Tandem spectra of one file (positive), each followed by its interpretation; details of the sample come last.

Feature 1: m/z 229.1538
58.0655 4 C3H8N+
60.0813 25 C3H10N+
70.0658 62 C4H8N+
92.9818 6
114.0552 6 C5H8NO2+
116.0735 5
124.0752 16 C7H10NO+
142.0856 66 C7H12NO2+
155.0858 4
213.1006 2
229.1539 100 C11H21N2O3+ (precursor)
Interpretation: Tentatively Tmap, CC(C(=O)N1CCCC1C(=O)[O-])[N+](C)(C)C (C11H21N2O3, [M]+). Class: Carboxylic acids and derivatives. Confidence 0.70.
Ranked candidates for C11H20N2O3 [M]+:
Tmap, CC(C(=O)N1CCCC1C(=O)[O-])[N+](C)(C)C 0.70
other 0.30

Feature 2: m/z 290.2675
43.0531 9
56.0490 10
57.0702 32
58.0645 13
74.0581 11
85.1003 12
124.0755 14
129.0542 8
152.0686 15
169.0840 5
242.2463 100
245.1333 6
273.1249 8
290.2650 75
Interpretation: Tentative formulas, best first: C16H36NO3+, score 0.51. Assuming C16H36NO3+: peaks explained: 242.2463 C15H32NO+, 85.1003 C6H13+, 58.0645 C3H8N+, 57.0702 C4H9+, 56.0490 C3H6N+, 43.0531 C3H7+.

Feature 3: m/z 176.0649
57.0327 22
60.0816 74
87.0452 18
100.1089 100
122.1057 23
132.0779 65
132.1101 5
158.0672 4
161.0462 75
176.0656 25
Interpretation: Unknown.

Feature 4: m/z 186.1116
41.0388 13 C3H5+
57.0696 18 C4H9+
67.0549 19 C5H7+
70.0659 13 C4H8N+
71.0500 10 C4H7O+
74.0604 12 C3H8NO+
74.0965 13 C4H12N+
86.0602 11 C4H8NO+
95.0494 16 C6H7O+
122.0967 11 C8H12N+
126.0911 51 C7H12NO+
130.1588 21
168.1007 46 C9H14NO2+
186.1112 100 C9H16NO3+ (precursor)
Interpretation: Ion C9H16NO3+, likely [M+H]+ of C9H15NO3; structure open. Confidence 0.86.
Ranked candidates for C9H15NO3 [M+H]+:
Ecgonine, CN1C2CCC1C(C(=O)O)C(O)C2 0.11
other 0.89

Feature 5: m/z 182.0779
58.0661 9 C3H8N+
84.0418 23 C2H7NNaO+
95.0816 12
110.0550 21
182.0794 100 C7H13NNaO3+ (precursor)
Interpretation: Ion C7H13NNaO3+, likely [M+Na]+ of C7H13NO3; structure open. Confidence 0.73.
Ranked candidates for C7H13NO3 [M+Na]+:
N-(2-hydroxyethyl)-4-oxopentanamide, CC(=O)CCC(=O)NCCO (in silico) 0.10
other 0.90

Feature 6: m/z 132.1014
41.0381 10 C3H5+
43.0542 22 C3H7+
44.0503 75 C2H6N+
45.0326 6 C2H5O+
57.0568 11
62.9291 30
69.0707 18 C5H9+
73.0280 10 C3H5O2+
86.0971 100 C5H12N+
103.9548 7
104.0573 18
Interpretation: [M+H]+ of C6H13NO2; a weak lead is Leucine, CC(C)CC(N)C(=O)O or something close to it. Class: Carboxylic acids and derivatives. Confidence 0.62.
Ranked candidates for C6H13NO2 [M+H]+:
Leucine, CC(C)CC(N)C(=O)O 0.62
Isoleucine, CCC(C)C(N)C(=O)O 0.13
other 0.25

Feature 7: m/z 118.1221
44.0503 50 C2H6N+
45.0343 15 C2H5O+
46.0652 6 C2H8N+
58.0654 78 C3H8N+
59.0732 100
72.0812 22 C4H10N+
74.0961 11 C4H12N+
100.1124 25 C6H14N+
118.1222 16 C6H16NO+ (precursor)
Interpretation: Likely N,N-Diethylethanolamine, CCN(CC)CCO (C6H15NO, [M+H]+). Class: Organonitrogen compounds. Confidence 0.80.
Ranked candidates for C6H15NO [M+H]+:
N,N-Diethylethanolamine, CCN(CC)CCO 0.80
other 0.20

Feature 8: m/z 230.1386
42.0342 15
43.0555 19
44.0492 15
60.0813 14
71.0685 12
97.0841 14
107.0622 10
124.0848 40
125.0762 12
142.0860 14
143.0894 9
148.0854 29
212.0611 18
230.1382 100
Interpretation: Ion formula probably C12H16N5+. This spectrum alone may not be enough to confirm it.

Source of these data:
Organism or sample type: Homo sapiens
Acquired on: 6545 Q-TOF LC/MS
Dataset: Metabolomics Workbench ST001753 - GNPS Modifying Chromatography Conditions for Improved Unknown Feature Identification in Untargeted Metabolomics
